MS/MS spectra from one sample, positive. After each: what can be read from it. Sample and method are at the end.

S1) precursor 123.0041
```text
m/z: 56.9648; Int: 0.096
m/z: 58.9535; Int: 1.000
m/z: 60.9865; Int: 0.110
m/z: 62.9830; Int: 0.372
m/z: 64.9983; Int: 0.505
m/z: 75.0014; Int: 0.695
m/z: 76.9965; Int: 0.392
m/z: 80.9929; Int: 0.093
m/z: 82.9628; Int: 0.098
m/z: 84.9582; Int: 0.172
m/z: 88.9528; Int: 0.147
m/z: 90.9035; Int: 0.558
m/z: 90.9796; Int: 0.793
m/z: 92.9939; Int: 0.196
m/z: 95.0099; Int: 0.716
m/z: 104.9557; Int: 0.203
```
Reads as inorganic or metal-containing ion. This scan alone may not settle the call. tR 522 s.

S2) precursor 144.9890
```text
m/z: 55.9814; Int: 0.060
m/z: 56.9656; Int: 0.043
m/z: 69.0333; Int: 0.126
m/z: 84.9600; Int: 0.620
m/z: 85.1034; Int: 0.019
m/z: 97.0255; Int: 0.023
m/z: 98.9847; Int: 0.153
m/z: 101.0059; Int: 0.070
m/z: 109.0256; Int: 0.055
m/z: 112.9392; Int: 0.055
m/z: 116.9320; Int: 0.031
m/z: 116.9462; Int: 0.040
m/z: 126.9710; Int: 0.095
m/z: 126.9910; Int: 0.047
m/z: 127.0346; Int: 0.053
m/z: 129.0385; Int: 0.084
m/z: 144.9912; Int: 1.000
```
Reads as inorganic or metal-containing ion. This scan alone may not settle the call. tR 523 s.

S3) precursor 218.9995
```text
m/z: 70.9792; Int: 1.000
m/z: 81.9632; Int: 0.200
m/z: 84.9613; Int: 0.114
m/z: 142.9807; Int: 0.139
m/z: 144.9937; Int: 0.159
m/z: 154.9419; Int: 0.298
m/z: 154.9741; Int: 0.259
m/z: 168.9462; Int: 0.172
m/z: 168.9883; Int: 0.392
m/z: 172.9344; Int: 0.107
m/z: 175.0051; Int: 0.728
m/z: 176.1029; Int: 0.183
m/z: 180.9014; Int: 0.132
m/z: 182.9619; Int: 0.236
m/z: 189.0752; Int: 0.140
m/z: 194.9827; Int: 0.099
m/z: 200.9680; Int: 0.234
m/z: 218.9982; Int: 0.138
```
Reads as inorganic or metal-containing ion. tR 529 s.

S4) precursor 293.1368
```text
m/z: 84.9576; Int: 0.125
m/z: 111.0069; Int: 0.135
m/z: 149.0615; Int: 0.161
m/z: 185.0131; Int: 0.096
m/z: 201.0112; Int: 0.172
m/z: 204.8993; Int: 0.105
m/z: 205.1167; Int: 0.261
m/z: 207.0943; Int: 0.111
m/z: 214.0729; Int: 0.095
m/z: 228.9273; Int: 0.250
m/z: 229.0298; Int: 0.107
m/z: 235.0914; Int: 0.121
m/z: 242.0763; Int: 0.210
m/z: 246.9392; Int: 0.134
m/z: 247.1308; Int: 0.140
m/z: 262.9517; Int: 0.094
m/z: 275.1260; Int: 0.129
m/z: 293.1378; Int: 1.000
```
Neutral losses: H2O to 275.1260, CH2O2 to 247.1308. tR 535 s.

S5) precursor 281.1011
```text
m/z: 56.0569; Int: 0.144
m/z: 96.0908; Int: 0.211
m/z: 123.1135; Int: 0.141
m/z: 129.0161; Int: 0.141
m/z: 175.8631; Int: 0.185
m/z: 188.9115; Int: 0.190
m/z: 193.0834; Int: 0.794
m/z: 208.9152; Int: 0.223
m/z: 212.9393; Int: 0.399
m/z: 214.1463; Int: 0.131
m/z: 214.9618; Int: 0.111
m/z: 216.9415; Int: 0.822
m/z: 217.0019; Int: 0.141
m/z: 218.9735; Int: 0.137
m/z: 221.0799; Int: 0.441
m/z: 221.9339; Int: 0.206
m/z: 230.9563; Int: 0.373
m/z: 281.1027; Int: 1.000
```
Neutral losses: C2H4O2 to 221.0799. tR 530 s.

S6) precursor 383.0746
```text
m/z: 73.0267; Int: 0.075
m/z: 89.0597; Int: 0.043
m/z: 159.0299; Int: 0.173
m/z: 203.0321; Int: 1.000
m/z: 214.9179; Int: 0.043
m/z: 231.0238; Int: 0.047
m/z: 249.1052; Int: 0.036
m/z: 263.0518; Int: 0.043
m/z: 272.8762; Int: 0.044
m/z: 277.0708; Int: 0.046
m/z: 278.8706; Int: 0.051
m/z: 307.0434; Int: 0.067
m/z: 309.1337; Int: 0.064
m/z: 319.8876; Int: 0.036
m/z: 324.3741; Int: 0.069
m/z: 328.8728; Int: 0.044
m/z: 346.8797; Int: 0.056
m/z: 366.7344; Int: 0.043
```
Tentative composition C18H16NaO8+. tR 528 s.
Annotated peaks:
307.0434 C12H12NaO8+ (C6H4 lost)
277.0708 C14H13O6+
263.0518 C11H12NaO6+
203.0321 C9H8NaO4+
159.0299 C6H7O5+
89.0597 C4H9O2+

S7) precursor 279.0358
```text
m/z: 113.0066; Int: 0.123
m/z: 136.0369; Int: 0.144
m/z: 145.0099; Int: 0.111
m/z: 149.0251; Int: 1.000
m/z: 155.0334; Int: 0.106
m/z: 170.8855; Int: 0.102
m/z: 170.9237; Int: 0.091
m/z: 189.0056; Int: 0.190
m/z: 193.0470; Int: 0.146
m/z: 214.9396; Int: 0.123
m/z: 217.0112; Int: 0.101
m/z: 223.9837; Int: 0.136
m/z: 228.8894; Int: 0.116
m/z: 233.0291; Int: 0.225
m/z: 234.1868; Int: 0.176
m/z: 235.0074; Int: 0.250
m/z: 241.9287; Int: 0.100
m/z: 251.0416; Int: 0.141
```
Neutral losses: CH2O2 to 233.0291. tR 522 s.

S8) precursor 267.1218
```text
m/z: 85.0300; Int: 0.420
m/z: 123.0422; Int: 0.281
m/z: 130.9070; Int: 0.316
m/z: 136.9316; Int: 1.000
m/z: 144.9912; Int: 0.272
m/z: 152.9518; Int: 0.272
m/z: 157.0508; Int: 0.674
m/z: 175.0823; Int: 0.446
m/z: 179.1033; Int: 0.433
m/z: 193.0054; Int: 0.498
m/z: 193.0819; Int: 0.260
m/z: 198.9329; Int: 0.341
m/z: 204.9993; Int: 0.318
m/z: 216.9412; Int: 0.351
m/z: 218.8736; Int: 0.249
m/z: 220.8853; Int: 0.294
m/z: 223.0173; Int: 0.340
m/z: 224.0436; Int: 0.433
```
Not annotated. tR 524 s.

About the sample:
Organism or sample type: Mus musculus
Mass spectrometer: 6545 Q-TOF LC/MS
Preparation in this study: BALF extracted with chloroform-methanol-water (1:3:1); LC-MS/MS on Agilent 6545 Q-TOF, Poroshell 120 SB-C18 column (2.1 x 100 mm, 2.7 um), positive electrospray.
Sample metadata: extract: chloroform-methanol-water (1:3:1); health: ARDS (acute respiratory distress syndrome); material: bronchoalveolar lavage fluid; latitude and longitude as deposited: 40.00 N, 83.02 W; treatment: sham
Study: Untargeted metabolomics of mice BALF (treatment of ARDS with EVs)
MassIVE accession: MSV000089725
